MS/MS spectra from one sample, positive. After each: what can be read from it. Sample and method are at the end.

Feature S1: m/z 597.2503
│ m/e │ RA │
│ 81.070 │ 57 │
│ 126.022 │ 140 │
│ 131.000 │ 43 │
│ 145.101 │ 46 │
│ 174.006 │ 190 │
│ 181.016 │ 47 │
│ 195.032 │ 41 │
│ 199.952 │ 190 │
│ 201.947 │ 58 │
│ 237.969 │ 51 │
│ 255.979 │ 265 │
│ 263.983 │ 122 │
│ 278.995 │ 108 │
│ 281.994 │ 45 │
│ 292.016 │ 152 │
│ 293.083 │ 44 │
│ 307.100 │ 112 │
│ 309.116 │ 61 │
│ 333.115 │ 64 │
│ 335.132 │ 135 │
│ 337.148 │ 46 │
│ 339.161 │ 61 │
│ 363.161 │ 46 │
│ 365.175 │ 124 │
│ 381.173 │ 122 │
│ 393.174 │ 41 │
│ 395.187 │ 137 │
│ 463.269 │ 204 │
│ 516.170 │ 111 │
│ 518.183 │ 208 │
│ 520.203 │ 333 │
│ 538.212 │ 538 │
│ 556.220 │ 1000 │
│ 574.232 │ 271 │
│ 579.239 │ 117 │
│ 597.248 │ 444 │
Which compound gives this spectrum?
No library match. No formula scored well. Mass differences fit H2O to 579.239. Low-mass fragments fit 81.070 C6H9+. Elutes at 5.7 min.

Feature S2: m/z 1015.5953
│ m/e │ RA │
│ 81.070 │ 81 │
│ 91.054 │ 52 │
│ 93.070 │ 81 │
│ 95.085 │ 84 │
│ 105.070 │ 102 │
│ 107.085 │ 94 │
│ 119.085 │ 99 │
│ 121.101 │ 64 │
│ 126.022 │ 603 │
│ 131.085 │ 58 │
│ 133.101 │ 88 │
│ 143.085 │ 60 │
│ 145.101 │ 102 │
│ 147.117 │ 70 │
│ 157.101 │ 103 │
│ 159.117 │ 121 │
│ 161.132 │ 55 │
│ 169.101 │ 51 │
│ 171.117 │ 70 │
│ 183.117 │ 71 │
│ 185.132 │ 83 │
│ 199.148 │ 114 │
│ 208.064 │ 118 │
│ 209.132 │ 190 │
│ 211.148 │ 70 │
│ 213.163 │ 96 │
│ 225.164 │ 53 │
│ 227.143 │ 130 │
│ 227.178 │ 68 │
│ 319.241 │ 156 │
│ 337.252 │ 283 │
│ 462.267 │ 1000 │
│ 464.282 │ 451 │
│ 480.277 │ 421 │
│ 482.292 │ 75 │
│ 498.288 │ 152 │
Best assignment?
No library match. No formula scored well. Low-mass fragments fit 171.117 C13H15+, 169.101 C13H13+, 161.132 C12H17+, 159.117 C12H15+, 157.101 C12H13+, 147.117 C11H15+, 145.101 C11H13+, 143.085 C11H11+, 133.101 C10H13+, 131.085 C10H11+, 121.101 C9H13+, 119.085 C9H11+, 107.085 C8H11+, 105.070 C8H9+, 95.085 C7H11+, 93.070 C7H9+, 91.054 C7H7+, 81.070 C6H9+. Elutes at 5.7 min.

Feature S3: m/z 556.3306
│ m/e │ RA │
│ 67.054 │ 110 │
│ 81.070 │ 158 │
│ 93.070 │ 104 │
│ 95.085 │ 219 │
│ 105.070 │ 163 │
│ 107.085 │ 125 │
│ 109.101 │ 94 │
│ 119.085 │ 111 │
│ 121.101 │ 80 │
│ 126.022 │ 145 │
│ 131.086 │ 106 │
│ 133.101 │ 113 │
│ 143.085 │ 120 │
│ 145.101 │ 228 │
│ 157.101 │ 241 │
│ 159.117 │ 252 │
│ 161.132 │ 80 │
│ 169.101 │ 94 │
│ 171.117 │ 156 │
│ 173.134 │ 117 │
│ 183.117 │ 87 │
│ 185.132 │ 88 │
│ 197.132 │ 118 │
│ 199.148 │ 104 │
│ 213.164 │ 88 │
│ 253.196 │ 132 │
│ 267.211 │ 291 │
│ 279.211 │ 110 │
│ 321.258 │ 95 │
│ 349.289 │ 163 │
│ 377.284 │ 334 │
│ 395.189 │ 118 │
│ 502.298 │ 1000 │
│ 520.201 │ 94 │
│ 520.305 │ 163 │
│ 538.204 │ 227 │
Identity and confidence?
Ion C29H50NO7S+, likely [M+H]+ of C29H49NO7S; structure open. Class: Steroids and steroid derivatives. Estimated probability 0.84. Elutes at 5.7 min.
Peaks:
67.054 C5H7+
81.070 C6H9+
93.070 C7H9+
95.085 C7H11+
105.070 C8H9+
107.085 C8H11+
109.101 C8H13+
119.085 C9H11+
121.101 C9H13+
126.022 C2H8NO3S+
131.086 C10H11+
133.101 C10H13+
143.085 C11H11+
145.101 C11H13+
157.101 C12H13+
159.117 C12H15+
161.132 C12H17+
169.101 C13H13+
171.117 C13H15+
183.117 C14H15+
185.132 C14H17+
197.132 C15H17+
199.148 C15H19+
213.164 C16H21+
253.196 C19H25+
267.211 C20H27+
279.211 C21H27+
349.289 C26H37+
377.284 C27H37O+
395.189 C21H31O5S+
502.298 C29H44NO4S+ loss of 3 H2O

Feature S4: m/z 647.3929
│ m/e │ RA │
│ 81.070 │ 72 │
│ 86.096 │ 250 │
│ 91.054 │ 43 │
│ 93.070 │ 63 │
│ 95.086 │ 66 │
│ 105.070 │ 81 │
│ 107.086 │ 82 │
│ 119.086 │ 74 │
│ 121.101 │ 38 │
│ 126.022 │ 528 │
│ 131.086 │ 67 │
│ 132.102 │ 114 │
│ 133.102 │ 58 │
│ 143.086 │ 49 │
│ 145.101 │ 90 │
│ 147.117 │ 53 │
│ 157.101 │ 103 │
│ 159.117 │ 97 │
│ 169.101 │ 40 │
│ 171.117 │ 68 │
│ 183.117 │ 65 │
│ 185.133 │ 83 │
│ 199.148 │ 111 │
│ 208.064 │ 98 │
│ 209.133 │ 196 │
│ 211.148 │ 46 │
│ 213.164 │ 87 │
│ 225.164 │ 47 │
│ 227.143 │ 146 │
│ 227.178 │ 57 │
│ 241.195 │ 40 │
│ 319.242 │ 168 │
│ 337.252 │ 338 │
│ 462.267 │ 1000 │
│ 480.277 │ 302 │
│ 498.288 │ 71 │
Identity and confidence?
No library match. No formula scored well. Low-mass fragments fit 171.117 C13H15+, 159.117 C12H15+, 157.101 C12H13+, 147.117 C11H15+, 145.101 C11H13+, 133.102 C10H13+, 132.102 C6H14NO2+, 131.086 C10H11+, 119.086 C9H11+, 107.086 C8H11+, 105.070 C8H9+, 95.086 C7H11+, 93.070 C7H9+, 86.096 C5H12N+, 81.070 C6H9+. Often a marker: 86.096 (leucine or isoleucine immonium); isomers are possible. Elutes at 5.8 min.

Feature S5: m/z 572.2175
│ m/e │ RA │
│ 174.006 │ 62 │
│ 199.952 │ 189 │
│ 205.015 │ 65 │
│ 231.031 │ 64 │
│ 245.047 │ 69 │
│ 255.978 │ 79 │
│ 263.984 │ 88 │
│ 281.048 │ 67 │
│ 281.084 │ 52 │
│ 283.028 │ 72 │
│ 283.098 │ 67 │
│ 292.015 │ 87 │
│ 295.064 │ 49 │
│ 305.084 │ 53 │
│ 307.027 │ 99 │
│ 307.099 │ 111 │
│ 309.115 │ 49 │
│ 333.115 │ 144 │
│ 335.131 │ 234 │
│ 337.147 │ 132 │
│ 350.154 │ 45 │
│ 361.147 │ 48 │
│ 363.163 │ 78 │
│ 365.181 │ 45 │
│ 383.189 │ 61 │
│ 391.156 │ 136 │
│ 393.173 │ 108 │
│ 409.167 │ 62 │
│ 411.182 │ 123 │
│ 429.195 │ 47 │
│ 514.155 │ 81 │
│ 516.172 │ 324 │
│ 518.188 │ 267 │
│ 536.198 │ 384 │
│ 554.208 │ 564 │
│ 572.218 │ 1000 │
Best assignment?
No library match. No formula scored well. Mass differences fit H2O to 554.208, 2 H2O to 536.198, 3 H2O to 518.188. Elutes at 5.8 min.

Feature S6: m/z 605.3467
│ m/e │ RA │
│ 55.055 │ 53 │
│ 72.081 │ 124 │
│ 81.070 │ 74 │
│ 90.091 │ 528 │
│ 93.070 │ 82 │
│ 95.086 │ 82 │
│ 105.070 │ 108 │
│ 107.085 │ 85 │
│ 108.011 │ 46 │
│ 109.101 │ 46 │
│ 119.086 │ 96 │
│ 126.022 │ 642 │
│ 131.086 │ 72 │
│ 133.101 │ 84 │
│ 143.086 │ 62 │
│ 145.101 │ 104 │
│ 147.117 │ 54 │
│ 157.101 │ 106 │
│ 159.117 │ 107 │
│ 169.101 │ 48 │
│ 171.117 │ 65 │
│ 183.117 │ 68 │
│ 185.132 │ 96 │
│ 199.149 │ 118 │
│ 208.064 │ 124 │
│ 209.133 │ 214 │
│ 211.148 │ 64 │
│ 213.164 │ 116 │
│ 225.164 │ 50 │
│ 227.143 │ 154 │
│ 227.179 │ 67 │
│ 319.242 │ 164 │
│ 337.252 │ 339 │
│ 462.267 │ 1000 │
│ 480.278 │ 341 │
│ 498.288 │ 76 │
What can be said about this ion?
Ion formula probably C29H53N2O9S+. Estimated probability 0.57. Elutes at 5.8 min.
Peaks:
55.055 C4H7+
72.081 C4H10N+
81.070 C6H9+
90.091 C4H12NO+
93.070 C7H9+
95.086 C7H11+
105.070 C8H9+
107.085 C8H11+
108.011 C2H6NO2S+
109.101 C8H13+
119.086 C9H11+
126.022 C2H8NO3S+
131.086 C10H11+
133.101 C10H13+
143.086 C11H11+
145.101 C11H13+
147.117 C11H15+
157.101 C12H13+
159.117 C12H15+
169.101 C13H13+
171.117 C13H15+
183.117 C14H15+
185.132 C14H17+
199.149 C15H19+
208.064 C7H14NO4S+
211.148 C16H19+
213.164 C16H21+
225.164 C17H21+
227.143 C16H19O+
227.179 C17H23+
337.252 C16H37N2O3S+
462.267 C26H40NO4S+
480.278 C26H42NO5S+
498.288 C26H44NO6S+

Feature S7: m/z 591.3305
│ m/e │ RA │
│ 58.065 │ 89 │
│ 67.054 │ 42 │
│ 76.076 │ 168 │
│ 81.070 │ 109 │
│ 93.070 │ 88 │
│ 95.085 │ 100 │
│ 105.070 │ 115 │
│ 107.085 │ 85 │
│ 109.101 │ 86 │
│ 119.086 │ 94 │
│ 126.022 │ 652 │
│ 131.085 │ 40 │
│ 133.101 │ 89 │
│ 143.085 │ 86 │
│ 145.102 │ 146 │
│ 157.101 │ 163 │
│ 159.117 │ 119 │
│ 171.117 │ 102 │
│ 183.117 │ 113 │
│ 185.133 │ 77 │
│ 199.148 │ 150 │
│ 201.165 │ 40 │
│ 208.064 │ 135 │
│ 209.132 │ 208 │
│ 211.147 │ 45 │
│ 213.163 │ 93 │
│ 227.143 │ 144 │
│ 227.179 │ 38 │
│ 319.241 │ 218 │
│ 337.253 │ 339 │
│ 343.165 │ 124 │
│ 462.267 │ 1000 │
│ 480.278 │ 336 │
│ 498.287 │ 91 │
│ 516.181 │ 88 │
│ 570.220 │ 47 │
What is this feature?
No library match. No formula scored well. Low-mass fragments fit 171.117 C13H15+, 159.117 C12H15+, 157.101 C12H13+, 145.102 C11H13+, 143.085 C11H11+, 133.101 C10H13+, 119.086 C9H11+, 109.101 C8H13+, 107.085 C8H11+, 105.070 C8H9+, 95.085 C7H11+, 93.070 C7H9+, 81.070 C6H9+, 76.076 C3H10NO+, 58.065 C3H8N+. Elutes at 5.8 min.

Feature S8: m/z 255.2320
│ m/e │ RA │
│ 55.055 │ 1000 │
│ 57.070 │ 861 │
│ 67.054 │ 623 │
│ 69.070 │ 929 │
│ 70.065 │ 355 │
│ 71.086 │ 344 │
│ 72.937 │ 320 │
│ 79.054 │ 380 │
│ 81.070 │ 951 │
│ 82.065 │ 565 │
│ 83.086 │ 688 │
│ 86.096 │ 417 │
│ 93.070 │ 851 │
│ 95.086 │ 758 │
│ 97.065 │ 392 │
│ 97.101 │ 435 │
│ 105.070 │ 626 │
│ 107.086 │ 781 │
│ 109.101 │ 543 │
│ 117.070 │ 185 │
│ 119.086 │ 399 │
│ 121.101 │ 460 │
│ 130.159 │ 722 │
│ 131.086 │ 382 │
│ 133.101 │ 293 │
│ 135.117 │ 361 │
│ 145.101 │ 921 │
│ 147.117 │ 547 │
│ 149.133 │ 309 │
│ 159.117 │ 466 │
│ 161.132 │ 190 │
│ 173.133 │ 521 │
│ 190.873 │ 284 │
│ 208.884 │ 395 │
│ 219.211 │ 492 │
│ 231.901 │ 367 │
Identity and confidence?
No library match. No formula scored well. Mass differences fit 2 H2O to 219.211. Low-mass fragments fit 109.101 C8H13+, 97.101 C7H13+, 97.065 C6H9O+, 95.086 C7H11+, 83.086 C6H11+, 81.070 C6H9+, 71.086 C5H11+, 69.070 C5H9+, 67.054 C5H7+, 57.070 C4H9+, 55.055 C4H7+. Elutes at 5.8 min.

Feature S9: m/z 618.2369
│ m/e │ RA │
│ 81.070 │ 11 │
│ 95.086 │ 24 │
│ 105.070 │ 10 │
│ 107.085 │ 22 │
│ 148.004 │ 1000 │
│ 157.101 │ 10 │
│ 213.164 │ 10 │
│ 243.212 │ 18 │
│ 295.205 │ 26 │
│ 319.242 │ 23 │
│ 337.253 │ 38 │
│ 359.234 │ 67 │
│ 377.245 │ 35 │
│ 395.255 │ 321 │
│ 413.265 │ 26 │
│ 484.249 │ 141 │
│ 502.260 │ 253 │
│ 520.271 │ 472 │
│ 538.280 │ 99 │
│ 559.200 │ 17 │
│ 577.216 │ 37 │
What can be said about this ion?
Tentatively 3-Sulfocholyltaurine, CC(CCC(=O)NCCS(=O)(=O)O)C1CCC2C3C(O)CC4CC(OS(=O)(=O)O)CCC4(C)C3CC(O)C12C or a related isomer (C26H45NO10S2, [M+Na]+). Class: Steroids and steroid derivatives. Estimated probability 0.52. Elutes at 5.8 min.
Peaks:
484.249 C25H40O7S+•
502.260 C25H42O8S+•
520.271 C26H43NNaO6S+ loss of H2O4S
538.280 C26H45NNaO7S+ loss of SO3
Candidates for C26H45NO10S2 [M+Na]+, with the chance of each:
3-Sulfocholyltaurine, CC(CCC(=O)NCCS(=O)(=O)O)C1CCC2C3C(O)CC4CC(OS(=O)(=O)O)CCC4(C)C3CC(O)C12C, p=14%
CC(CCC(=O)NCCS(=O)(=O)O)C1CCC2C3C(OS(=O)(=O)O)CC4CC(O)CCC4(C)C3CC(O)C12C, p=9%
CC(CCC(=O)NCCS(=O)(=O)O)C1CCC2C3C(OS(=O)(=O)O)C(O)C4CC(O)CCC4(C)C3CCC12C, p=7%
something else, p=70%

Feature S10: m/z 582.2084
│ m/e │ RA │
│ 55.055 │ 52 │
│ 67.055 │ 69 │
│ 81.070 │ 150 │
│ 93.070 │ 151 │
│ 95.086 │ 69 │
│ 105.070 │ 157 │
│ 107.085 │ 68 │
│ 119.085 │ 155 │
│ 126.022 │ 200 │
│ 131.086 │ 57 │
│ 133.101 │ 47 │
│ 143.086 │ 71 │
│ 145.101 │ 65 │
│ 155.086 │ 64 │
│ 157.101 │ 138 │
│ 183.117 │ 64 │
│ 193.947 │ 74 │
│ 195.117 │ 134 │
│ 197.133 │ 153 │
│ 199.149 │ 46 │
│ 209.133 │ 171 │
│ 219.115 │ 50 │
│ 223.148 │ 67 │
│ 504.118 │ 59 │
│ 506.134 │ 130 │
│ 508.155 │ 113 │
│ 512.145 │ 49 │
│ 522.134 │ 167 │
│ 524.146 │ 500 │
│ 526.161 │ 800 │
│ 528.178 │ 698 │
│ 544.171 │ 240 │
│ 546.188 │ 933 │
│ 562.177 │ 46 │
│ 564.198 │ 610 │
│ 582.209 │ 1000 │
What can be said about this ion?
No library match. Candidate ion formulas, none certain: C32H33NNaO8+, score 0.31. Mass differences fit H2O to 564.198, 2 H2O to 546.188, 3 H2O to 528.178. Low-mass fragments fit 157.101 C12H13+, 145.101 C11H13+, 143.086 C11H11+, 133.101 C10H13+, 131.086 C10H11+, 119.085 C9H11+, 107.085 C8H11+, 105.070 C8H9+, 95.086 C7H11+, 93.070 C7H9+, 81.070 C6H9+, 67.055 C5H7+, 55.055 C4H7+. Elutes at 5.8 min.

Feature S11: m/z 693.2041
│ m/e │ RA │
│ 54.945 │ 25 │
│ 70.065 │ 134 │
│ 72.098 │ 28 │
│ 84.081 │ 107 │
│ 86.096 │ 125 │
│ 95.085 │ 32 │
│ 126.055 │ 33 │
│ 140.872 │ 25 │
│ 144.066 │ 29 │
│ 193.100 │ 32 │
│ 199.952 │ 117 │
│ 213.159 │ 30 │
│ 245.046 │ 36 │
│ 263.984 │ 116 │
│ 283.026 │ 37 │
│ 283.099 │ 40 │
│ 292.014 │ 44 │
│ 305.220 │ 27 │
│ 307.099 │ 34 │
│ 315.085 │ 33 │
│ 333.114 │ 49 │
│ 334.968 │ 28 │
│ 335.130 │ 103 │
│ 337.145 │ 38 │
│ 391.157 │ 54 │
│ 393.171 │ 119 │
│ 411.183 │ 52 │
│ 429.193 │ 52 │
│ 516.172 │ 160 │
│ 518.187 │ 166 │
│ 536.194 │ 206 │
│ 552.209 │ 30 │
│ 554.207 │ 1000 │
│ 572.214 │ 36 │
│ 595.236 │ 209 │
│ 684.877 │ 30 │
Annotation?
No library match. No formula scored well. Low-mass fragments fit 86.096 C5H12N+, 84.081 C5H10N+, 70.065 C4H8N+. Elutes at 5.9 min.

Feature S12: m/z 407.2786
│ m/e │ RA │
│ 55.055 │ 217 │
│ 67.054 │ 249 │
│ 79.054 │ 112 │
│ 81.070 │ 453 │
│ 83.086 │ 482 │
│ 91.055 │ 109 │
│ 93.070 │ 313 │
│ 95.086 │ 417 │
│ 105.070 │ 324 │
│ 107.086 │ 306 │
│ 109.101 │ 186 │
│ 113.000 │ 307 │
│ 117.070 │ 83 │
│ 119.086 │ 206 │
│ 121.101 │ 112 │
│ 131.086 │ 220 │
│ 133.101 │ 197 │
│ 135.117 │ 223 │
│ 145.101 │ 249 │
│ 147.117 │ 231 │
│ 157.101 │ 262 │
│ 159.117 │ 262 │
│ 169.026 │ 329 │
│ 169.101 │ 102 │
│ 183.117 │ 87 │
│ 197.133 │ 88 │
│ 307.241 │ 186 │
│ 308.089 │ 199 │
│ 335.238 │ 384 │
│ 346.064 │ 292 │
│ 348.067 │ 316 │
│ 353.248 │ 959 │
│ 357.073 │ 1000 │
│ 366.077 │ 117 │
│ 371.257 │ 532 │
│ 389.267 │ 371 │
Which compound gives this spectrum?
Ion formula C24H39O5+; adduct and structure open. Class: Steroids and steroid derivatives. Estimated probability 0.99. Elutes at 5.9 min.
Peaks:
55.055 C4H7+
67.054 C5H7+
79.054 C6H7+
81.070 C6H9+
83.086 C6H11+
91.055 C7H7+
93.070 C7H9+
95.086 C7H11+
105.070 C8H9+
107.086 C8H11+
109.101 C8H13+
117.070 C9H9+
119.086 C9H11+
121.101 C9H13+
131.086 C10H11+
133.101 C10H13+
135.117 C10H15+
145.101 C11H13+
147.117 C11H15+
157.101 C12H13+
159.117 C12H15+
169.101 C13H13+
183.117 C14H15+
197.133 C15H17+
307.241 C23H31+
335.238 C24H31O+ loss of H8O4
353.248 C24H33O2+ loss of 3 H2O

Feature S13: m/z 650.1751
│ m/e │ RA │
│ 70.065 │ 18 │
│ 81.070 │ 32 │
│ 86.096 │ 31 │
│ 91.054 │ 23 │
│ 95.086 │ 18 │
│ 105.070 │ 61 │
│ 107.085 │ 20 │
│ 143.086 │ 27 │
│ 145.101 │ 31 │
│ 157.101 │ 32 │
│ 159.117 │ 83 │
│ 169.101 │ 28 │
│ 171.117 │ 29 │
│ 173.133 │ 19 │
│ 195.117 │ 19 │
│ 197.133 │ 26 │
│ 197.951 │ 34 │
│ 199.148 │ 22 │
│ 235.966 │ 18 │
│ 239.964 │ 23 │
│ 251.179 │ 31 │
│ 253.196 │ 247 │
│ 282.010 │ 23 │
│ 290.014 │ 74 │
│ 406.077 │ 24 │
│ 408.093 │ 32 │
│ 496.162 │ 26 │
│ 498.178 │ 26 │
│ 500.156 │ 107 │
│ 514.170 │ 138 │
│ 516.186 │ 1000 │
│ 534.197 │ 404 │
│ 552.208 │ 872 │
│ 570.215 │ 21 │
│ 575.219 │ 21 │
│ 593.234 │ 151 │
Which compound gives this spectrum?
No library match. No formula scored well. Low-mass fragments fit 159.117 C12H15+, 105.070 C8H9+. Elutes at 5.9 min.

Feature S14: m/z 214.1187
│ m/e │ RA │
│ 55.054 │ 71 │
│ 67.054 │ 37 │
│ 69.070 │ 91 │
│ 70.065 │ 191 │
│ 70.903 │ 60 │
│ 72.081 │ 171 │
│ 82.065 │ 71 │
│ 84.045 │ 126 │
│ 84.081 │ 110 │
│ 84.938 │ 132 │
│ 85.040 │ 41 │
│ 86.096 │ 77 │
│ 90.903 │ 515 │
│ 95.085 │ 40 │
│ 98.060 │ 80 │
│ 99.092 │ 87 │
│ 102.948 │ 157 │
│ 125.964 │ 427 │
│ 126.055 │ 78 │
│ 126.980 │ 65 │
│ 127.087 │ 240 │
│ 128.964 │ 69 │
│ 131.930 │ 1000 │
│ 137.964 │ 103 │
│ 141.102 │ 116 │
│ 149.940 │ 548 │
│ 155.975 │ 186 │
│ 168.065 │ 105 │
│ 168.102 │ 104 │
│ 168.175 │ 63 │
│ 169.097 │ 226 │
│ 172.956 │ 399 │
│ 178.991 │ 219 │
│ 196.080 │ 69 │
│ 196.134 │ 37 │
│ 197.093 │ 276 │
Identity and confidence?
Ion formula probably C9H16N3O3+. The call may need more than this one scan. Some main peaks are unassigned, so the spectrum may be mixed. Elutes at 5.9 min.

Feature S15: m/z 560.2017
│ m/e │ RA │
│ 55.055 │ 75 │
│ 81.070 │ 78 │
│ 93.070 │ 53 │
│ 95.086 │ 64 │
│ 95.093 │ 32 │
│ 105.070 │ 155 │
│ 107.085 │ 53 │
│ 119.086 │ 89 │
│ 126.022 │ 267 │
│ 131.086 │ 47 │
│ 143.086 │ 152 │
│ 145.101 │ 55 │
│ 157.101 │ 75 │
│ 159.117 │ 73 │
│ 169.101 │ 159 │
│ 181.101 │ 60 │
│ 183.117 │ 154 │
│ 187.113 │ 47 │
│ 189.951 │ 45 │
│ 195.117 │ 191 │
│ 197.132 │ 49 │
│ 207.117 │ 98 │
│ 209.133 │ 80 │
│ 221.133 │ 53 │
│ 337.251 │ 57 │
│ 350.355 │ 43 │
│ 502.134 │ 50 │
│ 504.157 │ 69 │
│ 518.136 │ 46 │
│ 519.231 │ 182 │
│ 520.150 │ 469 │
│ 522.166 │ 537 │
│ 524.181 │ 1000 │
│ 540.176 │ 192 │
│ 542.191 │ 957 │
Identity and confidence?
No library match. Candidate ion formulas, none certain: C30H30N3O8+, score 0.19. Mass differences fit H2O to 542.191, 2 H2O to 524.181. Low-mass fragments fit 169.101 C13H13+, 159.117 C12H15+, 157.101 C12H13+, 145.101 C11H13+, 143.086 C11H11+, 119.086 C9H11+, 107.085 C8H11+, 105.070 C8H9+, 95.086 C7H11+, 93.070 C7H9+, 81.070 C6H9+, 55.055 C4H7+. Elutes at 5.9 min.

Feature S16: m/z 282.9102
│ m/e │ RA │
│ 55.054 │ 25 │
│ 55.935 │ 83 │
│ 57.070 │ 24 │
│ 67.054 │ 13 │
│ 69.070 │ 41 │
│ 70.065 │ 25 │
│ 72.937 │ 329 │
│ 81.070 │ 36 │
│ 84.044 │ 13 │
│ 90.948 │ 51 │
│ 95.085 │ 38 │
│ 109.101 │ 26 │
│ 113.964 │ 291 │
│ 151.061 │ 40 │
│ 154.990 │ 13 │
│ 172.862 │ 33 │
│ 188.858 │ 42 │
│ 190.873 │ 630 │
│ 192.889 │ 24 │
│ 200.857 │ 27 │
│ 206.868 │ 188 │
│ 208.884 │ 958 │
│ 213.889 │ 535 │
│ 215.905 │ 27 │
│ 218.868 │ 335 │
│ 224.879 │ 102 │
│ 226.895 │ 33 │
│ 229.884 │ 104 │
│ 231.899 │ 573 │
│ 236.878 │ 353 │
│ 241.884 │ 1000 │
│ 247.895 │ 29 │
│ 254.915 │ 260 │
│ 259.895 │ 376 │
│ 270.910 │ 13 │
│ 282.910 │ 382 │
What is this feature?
Reads as inorganic or metal-containing ion. Estimated probability 0.80. Elutes at 5.9 min.

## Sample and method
Sample origin: Mus musculus
MS platform: Q Exactive
Study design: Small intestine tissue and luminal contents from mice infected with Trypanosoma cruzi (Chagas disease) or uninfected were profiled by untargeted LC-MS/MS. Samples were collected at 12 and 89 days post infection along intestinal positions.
Method: C8 reverse phase, positive mode, Q Exactive ddMS2
Treatment: Trypanosoma cruzi infection
Material: small intestine contents
Time: 12 days post infection
Title: Mice GIMap Small-Intestine Positive
Accession: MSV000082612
